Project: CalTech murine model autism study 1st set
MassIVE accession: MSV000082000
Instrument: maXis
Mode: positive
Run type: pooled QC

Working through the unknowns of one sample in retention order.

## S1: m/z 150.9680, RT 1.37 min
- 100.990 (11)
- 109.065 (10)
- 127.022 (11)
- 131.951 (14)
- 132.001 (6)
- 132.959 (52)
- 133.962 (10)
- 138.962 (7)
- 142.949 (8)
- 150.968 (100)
Likely inorganic or metal-containing ion. Estimated probability 0.65.

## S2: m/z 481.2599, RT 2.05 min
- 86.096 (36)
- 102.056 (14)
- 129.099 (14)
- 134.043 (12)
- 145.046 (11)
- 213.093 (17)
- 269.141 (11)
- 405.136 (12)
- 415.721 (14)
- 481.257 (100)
Not annotated.

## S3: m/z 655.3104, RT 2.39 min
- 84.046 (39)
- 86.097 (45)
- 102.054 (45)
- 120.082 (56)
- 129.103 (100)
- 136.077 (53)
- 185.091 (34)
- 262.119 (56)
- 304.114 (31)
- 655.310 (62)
Unassigned.

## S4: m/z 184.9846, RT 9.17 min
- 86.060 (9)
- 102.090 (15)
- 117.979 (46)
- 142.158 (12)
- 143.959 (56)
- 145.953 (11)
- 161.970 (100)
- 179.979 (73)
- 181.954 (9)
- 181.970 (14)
Likely inorganic or metal-containing ion. Estimated probability 0.80.

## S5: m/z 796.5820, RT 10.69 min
- 133.101 (9) C10H13+
- 184.071 (35)
- 389.301 (8)
- 655.565 (100) C43H75O4+
- 656.573 (40) C39H79NO4P+
- 657.578 (14)
- 792.580 (7)
- 793.494 (14)
- 794.510 (9)
- 796.593 (46)
Tentative composition C45H83NO8P+. Class: Glycerophospholipids. Estimated probability 0.88.

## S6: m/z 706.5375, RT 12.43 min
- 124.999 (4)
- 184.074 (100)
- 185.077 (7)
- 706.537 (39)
Ion formula C38H77NO8P+; adduct and structure open. A better scan would help confirm this.

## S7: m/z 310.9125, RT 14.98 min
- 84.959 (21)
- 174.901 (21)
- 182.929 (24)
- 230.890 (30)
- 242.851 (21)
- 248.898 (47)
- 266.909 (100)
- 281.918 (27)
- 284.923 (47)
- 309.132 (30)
Likely inorganic or metal-containing ion. Estimated probability 0.65.
